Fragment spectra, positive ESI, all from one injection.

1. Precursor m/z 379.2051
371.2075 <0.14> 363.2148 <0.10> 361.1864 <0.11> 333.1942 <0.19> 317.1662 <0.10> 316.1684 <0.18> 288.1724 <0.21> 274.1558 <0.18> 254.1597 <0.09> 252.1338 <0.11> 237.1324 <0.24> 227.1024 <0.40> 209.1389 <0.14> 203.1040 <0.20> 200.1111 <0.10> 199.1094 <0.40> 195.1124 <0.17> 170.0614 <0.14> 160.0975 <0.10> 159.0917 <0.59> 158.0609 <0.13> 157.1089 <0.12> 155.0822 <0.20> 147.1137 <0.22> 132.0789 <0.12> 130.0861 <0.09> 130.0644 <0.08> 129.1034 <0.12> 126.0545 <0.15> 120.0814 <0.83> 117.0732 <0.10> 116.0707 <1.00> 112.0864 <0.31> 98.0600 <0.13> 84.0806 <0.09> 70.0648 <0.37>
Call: Fragments with one fitting formula: 159.0917 C10H11N2+, 157.1089 C6H13N4O+, 155.0822 C7H11N2O2+, 120.0814 C8H10N+, 116.0707 C5H10NO2+, 98.0600 C5H8NO+, 84.0806 C5H10N+, 70.0648 C4H8N+. Often a marker: 159.0917 (tryptophan immonium), 120.0814 (phenylalanine immonium), 70.0648 (proline immonium); isomers are possible. RT = 3.4 min

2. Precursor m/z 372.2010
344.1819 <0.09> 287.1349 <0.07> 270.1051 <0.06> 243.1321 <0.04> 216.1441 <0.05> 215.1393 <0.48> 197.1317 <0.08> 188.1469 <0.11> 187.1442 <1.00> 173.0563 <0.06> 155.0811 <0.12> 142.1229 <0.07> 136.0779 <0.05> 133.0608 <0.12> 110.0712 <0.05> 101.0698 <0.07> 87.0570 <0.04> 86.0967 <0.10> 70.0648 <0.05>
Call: Fragments with one fitting formula: 142.1229 C8H16NO+, 86.0967 C5H12N+, 70.0648 C4H8N+. RT = 3.7 min

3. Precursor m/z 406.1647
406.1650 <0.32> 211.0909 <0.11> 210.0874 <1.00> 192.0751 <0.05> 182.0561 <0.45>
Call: Tentative composition C19H25ClN5O3+. Confidence 0.57. RT = 3.7 min

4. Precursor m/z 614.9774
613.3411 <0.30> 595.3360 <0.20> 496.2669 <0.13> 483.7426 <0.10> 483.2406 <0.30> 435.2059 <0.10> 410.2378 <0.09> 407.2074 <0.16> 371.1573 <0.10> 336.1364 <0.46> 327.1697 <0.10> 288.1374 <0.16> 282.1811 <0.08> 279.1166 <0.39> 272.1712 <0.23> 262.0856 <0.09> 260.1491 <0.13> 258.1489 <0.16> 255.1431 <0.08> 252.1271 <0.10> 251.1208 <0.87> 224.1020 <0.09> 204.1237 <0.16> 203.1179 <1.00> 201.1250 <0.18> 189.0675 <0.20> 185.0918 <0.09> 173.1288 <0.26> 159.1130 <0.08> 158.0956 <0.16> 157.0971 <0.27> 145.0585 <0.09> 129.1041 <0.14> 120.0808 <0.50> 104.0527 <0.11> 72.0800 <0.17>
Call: Fragments with one fitting formula: 173.1288 C8H17N2O2+, 159.1130 C7H15N2O2+, 157.0971 C7H13N2O2+, 120.0808 C8H10N+. Often a marker: 120.0808 (phenylalanine immonium); isomers are possible. RT = 4.0 min

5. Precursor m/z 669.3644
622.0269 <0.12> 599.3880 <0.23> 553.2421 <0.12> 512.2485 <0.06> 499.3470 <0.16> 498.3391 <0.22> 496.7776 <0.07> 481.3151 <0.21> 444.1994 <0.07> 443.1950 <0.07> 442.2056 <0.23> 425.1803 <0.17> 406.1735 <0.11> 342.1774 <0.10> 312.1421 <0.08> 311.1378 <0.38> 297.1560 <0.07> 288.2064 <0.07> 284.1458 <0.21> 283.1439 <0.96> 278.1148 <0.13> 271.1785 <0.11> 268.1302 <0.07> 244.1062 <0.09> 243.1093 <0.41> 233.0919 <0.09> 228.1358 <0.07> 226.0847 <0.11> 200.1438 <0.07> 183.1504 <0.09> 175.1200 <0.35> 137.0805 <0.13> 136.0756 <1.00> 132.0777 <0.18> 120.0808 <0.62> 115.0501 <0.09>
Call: Fragments with one fitting formula: 136.0756 C8H10NO+, 120.0808 C8H10N+, 115.0501 C4H7N2O2+. Often a marker: 136.0756 (tyrosine immonium), 120.0808 (phenylalanine immonium); isomers are possible. RT = 4.0 min

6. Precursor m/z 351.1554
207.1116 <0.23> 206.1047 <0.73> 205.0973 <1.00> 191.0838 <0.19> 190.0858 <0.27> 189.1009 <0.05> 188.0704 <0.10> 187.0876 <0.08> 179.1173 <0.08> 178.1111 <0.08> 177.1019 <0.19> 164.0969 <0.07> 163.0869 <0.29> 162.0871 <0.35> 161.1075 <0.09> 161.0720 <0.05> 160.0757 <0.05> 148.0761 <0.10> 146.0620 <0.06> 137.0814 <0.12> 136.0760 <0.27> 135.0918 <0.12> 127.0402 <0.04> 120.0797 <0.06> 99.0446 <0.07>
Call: Losses from the precursor: C6H10O4 to 205.0973, C8H13NO5 to 148.0761. Tentative composition C17H23N2O6+. Confidence 0.61. RT = 4.1 min

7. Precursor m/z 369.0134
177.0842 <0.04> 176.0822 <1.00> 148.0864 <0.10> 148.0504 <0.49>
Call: Unassigned. RT = 4.4 min

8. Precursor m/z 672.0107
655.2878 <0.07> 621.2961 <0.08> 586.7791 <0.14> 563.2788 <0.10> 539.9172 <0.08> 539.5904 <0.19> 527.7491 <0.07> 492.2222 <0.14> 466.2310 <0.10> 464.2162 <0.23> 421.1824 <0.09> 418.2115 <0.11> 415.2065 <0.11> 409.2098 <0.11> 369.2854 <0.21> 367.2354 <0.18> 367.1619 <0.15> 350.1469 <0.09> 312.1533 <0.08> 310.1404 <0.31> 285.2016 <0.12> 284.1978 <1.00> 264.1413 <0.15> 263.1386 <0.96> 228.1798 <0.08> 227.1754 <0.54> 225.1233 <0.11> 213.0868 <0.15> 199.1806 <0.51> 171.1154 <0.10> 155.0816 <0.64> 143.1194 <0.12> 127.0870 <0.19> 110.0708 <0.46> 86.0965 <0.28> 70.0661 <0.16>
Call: Fragments with one fitting formula: 155.0816 C7H11N2O2+, 127.0870 C6H11N2O+, 110.0708 C5H8N3+, 86.0965 C5H12N+. Often a marker: 110.0708 (histidine immonium), 86.0965 (leucine or isoleucine immonium); isomers are possible. RT = 4.5 min

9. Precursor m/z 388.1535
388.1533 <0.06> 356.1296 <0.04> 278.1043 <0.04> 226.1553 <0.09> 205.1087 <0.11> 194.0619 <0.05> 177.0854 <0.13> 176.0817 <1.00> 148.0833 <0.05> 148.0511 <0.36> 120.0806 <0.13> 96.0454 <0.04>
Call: Tentatively 4'-hydroxytrazodone, O=c1n(CCCN2CCN(c3ccc(O)c(Cl)c3)CC2)nc2ccccn12 or a related isomer (C19H22ClN5O2, [M+H]+). Confidence 0.52. RT = 4.5 min.
Structure candidates for C19H22ClN5O2 [M+H]+, most likely first: 4'-hydroxytrazodone, O=c1n(CCCN2CCN(c3ccc(O)c(Cl)c3)CC2)nc2ccccn12 0.36; O=c1n(CCC[N+]2([O-])CCN(c3cccc(Cl)c3)CC2)nc2ccccn12 0.04; not listed 0.60

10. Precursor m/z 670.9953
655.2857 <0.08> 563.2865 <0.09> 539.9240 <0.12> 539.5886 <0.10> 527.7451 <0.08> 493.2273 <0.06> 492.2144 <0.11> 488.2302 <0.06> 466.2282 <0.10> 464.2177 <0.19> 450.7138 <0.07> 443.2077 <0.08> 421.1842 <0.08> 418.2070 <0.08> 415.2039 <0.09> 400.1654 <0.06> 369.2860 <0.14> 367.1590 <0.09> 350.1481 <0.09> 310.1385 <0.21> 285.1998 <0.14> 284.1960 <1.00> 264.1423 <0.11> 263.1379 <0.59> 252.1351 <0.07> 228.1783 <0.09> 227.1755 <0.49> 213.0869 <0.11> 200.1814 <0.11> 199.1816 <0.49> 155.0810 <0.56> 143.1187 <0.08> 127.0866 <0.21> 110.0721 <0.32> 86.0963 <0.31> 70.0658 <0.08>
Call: Fragments with one fitting formula: 143.1187 C7H15N2O+, 127.0866 C6H11N2O+, 86.0963 C5H12N+, 70.0658 C4H8N+. Often a marker: 86.0963 (leucine or isoleucine immonium); isomers are possible. RT = 4.5 min

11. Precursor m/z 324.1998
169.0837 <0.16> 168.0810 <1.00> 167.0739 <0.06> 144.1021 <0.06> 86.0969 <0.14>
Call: Fragments with one fitting formula: 144.1021 C7H14NO2+, 86.0969 C5H12N+. Candidate ion formulas, none certain: C18H30NO2S+ 0.38. RT = 4.7 min

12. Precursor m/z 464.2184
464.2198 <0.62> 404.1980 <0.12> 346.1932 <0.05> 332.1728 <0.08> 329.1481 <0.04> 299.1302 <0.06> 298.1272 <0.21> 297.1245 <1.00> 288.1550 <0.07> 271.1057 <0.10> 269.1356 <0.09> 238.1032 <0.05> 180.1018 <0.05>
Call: Losses from the precursor: C2H4O2 to 404.1980. C26H30N3O5+; most likely C26H29N3O5 as [M+H]+. No structure assigned. Likely class: Tetrapyrroles and derivatives. Confidence 0.80. RT = 4.7 min

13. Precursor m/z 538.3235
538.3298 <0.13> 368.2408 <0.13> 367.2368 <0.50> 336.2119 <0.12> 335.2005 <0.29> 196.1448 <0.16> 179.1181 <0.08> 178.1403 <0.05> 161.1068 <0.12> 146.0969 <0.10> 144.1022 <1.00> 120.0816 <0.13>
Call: Likely COC(=O)NC(C(=O)NNCC(O)C(Cc1ccccc1)NC(=O)C(NC(=O)OC)C(C)(C)C)C(C)(C)C (C26H43N5O7, [M+H]+). Likely class: Carboxylic acids and derivatives. Confidence 0.76. RT = 5.4 min.
Structure candidates for C26H43N5O7 [M+H]+, most likely first: COC(=O)NC(C(=O)NNCC(O)C(Cc1ccccc1)NC(=O)C(NC(=O)OC)C(C)(C)C)C(C)(C)C 0.76; not listed 0.24

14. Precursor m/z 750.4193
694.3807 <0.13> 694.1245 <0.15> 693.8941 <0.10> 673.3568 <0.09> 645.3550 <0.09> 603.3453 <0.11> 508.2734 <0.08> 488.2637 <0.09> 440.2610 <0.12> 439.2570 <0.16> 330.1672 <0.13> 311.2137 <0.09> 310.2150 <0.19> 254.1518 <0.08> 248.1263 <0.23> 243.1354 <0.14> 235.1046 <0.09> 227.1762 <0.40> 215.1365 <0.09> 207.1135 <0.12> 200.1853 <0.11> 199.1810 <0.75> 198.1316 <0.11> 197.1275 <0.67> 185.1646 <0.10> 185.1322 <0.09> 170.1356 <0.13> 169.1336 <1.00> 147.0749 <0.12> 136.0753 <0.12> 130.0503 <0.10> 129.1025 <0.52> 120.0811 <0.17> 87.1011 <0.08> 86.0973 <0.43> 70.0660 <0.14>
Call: Fragments with one fitting formula: 169.1336 C9H17N2O+, 130.0503 C5H8NO3+, 129.1025 C6H13N2O+, 120.0811 C8H10N+. Often a marker: 120.0811 (phenylalanine immonium); isomers are possible. RT = 5.7 min

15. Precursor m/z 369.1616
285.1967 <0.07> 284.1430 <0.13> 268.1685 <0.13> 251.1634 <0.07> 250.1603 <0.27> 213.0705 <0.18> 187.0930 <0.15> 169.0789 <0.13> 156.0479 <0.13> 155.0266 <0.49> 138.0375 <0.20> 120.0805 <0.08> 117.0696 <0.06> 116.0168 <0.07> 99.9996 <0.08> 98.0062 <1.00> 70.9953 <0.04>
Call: Fragments with one fitting formula: 120.0805 C8H10N+, 117.0696 C9H9+. RT = 5.8 min

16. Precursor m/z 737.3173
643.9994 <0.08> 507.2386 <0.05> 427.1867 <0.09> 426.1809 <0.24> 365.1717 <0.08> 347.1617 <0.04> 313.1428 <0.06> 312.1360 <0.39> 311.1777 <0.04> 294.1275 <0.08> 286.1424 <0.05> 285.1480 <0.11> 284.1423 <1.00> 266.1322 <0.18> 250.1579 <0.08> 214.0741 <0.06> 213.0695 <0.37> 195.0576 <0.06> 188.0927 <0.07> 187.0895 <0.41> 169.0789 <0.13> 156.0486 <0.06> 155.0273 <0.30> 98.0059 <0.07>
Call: Tentatively Hydroxy Ritonavir, CC(C)C(NC(=O)N(C)Cc1csc(C(C)(C)O)n1)C(=O)NC(Cc1ccccc1)CC(O)C(Cc1ccccc1)NC(=O)OCc1cncs1 (C37H48N6O6S2, [M+H]+). Likely class: Carboxylic acids and derivatives. Confidence 0.67. RT = 5.8 min.
Structure candidates for C37H48N6O6S2 [M+H]+, most likely first: Hydroxy Ritonavir, CC(C)C(NC(=O)N(C)Cc1csc(C(C)(C)O)n1)C(=O)NC(Cc1ccccc1)CC(O)C(Cc1ccccc1)NC(=O)OCc1cncs1 0.67; not listed 0.33

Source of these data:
Source: Homo sapiens
MS platform: maXis
Study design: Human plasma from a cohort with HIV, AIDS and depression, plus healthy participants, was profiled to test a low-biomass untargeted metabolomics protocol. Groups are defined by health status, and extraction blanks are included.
Clinical group: AIDS
Material: blood plasma
Method: C18 reverse phase, positive ESI, Bruker maXis Impact HD
Extract: ethanol-water (9:1)
Title: U19 - HNRC Plasma HIV and Depression - Updated Project - ReDU
